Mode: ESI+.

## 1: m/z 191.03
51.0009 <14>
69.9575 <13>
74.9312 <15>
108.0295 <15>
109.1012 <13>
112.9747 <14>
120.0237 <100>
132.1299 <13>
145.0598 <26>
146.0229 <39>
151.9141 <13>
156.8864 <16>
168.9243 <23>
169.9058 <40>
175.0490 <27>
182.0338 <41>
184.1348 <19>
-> No annotation. Eluted at 341 s.

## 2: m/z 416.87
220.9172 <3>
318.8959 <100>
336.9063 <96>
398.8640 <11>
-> Likely inorganic or metal-containing ion. Estimated probability 0.80. Eluted at 309 s.

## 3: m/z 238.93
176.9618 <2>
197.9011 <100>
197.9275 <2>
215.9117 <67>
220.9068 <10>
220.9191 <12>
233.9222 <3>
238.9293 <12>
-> Likely inorganic or metal-containing ion. Estimated probability 0.80. Eluted at 311 s.

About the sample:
Source given for the study: environmental samples
Acquired on: LTQ Orbitrap Velos Pro
Preparation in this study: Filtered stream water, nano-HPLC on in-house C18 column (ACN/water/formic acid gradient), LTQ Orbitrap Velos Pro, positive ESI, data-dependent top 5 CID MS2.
Microcosm type: abiotic
Setting: East Elk stream
Material: stream water
Health: hydraulic fracturing unimpacted
Treatment: DBNPA biocide
Time: day 7
Dataset: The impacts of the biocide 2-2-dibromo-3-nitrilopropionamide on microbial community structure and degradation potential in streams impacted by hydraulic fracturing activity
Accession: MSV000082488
